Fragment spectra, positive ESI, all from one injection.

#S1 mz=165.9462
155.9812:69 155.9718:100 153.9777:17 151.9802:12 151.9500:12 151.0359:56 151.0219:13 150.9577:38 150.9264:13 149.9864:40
Reads as inorganic or metal-containing ion. A better scan would help confirm this. (p = 0.64). Eluted at 92 s.

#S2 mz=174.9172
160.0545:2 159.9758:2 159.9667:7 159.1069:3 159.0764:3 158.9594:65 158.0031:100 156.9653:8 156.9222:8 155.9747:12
Reads as inorganic or metal-containing ion. A better scan would help confirm this. (p = 0.71). Eluted at 92 s.

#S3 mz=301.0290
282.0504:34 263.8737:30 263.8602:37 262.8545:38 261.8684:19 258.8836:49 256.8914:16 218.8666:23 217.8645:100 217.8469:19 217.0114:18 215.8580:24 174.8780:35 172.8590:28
Reads as inorganic or metal-containing ion. (p = 0.65). Eluted at 92 s.

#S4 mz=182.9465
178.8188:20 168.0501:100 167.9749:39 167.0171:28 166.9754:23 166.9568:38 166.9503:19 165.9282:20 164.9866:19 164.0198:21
Reads as inorganic or metal-containing ion. (p = 0.65). Eluted at 92 s.

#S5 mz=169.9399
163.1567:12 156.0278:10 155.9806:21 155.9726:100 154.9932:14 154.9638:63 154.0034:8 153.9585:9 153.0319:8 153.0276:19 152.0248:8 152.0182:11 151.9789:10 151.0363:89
Reads as inorganic or metal-containing ion. (p = 0.80). Eluted at 93 s.

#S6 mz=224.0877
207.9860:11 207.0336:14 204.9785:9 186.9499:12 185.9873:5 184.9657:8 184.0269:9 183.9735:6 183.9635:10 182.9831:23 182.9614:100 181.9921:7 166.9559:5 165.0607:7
Reads as inorganic or metal-containing ion. A better scan would help confirm this. (p = 0.76). Eluted at 93 s.

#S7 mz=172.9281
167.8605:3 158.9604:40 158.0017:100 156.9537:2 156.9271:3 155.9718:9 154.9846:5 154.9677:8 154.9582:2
Reads as inorganic or metal-containing ion. (p = 0.80). Eluted at 93 s.

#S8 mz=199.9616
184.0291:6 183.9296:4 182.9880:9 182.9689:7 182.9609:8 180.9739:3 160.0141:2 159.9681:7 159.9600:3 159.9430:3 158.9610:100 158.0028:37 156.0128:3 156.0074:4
Reads as inorganic or metal-containing ion. (p = 0.80). Eluted at 94 s.

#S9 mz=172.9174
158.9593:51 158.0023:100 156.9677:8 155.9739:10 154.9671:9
Reads as inorganic or metal-containing ion. (p = 0.80). Eluted at 94 s.

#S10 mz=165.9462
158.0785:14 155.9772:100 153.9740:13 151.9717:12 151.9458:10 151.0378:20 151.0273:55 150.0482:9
Reads as inorganic or metal-containing ion. A better scan would help confirm this. (p = 0.78). Eluted at 94 s.

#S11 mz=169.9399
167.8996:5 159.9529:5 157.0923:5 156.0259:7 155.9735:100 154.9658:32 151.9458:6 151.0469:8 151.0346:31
Reads as inorganic or metal-containing ion. A better scan would help confirm this. (p = 0.78). Eluted at 95 s.

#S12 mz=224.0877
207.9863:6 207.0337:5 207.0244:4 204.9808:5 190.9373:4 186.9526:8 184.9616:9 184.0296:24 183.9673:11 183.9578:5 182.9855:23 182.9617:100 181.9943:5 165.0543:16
Reads as inorganic or metal-containing ion. A better scan would help confirm this. (p = 0.77). Eluted at 95 s.

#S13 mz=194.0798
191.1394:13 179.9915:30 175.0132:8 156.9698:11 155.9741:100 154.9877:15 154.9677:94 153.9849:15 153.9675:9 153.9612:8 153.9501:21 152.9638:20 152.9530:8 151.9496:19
Reads as inorganic or metal-containing ion. (p = 0.80). Eluted at 95 s.

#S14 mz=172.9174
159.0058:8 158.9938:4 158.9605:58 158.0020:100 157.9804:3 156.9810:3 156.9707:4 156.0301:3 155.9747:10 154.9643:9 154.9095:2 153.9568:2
Reads as inorganic or metal-containing ion. A better scan would help confirm this. (p = 0.78). Eluted at 96 s.

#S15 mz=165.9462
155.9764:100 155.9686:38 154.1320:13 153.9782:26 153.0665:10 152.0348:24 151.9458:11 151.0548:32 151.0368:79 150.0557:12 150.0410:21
Reads as inorganic or metal-containing ion. (p = 0.80). Eluted at 96 s.

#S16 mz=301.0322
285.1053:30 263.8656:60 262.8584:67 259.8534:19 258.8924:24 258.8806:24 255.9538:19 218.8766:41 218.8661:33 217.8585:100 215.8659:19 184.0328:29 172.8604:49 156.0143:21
Reads as inorganic or metal-containing ion. (p = 0.65). Eluted at 96 s.

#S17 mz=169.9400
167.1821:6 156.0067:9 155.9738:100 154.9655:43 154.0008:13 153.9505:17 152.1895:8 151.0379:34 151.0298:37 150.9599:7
Reads as inorganic or metal-containing ion. A better scan would help confirm this. (p = 0.77). Eluted at 97 s.

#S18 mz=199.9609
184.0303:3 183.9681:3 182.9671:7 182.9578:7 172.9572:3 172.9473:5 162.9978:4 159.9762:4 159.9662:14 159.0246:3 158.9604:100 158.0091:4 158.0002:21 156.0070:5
Reads as inorganic or metal-containing ion. (p = 0.80). Eluted at 98 s.

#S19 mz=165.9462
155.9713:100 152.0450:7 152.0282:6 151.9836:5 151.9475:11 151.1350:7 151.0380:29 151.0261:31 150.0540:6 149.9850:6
Reads as inorganic or metal-containing ion. A better scan would help confirm this. (p = 0.78). Eluted at 98 s.

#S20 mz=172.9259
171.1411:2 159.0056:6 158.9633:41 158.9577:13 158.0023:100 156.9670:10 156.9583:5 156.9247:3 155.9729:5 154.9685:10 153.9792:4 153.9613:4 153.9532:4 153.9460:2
Reads as inorganic or metal-containing ion. (p = 0.80). Eluted at 98 s.

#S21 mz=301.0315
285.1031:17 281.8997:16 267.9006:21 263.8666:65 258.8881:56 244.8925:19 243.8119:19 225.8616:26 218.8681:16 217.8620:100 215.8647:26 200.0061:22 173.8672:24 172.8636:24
Reads as inorganic or metal-containing ion. (p = 0.65). Eluted at 98 s.

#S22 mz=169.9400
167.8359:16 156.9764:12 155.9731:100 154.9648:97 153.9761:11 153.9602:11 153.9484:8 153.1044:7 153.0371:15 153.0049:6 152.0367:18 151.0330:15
Reads as inorganic or metal-containing ion. A better scan would help confirm this. (p = 0.76). Eluted at 99 s.

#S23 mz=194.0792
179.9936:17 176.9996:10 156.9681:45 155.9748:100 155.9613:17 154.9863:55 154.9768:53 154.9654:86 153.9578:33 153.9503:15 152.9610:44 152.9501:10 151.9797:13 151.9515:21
Reads as inorganic or metal-containing ion. A better scan would help confirm this. (p = 0.78). Eluted at 100 s.

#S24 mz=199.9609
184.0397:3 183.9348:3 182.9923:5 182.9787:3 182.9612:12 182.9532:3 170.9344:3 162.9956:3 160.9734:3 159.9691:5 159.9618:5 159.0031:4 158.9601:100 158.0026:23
Reads as inorganic or metal-containing ion. (p = 0.80). Eluted at 100 s.

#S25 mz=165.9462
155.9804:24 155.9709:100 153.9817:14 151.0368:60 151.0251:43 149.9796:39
Reads as inorganic or metal-containing ion. (p = 0.80). Eluted at 100 s.

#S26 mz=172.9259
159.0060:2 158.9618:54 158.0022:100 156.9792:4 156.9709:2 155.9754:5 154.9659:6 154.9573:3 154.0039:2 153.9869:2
Reads as inorganic or metal-containing ion. A better scan would help confirm this. (p = 0.78). Eluted at 100 s.

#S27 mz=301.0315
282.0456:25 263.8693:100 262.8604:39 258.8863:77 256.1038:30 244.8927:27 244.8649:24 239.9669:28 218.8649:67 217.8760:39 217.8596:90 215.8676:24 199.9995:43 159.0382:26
Reads as inorganic or metal-containing ion. (p = 0.65). Eluted at 100 s.

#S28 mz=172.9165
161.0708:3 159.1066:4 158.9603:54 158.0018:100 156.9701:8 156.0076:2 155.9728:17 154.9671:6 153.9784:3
Reads as inorganic or metal-containing ion. (p = 0.80). Eluted at 100 s.

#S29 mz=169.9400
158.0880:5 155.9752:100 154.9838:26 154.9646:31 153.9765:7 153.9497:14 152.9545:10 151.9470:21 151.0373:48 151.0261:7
Reads as inorganic or metal-containing ion. A better scan would help confirm this. (p = 0.78). Eluted at 101 s.

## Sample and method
Run details: method: UPLC-QTOF DDA MS/MS, 1 uL injection; run type: blank
Dataset: Zostera 171106 CDWpeak 150-1200mz
Accession: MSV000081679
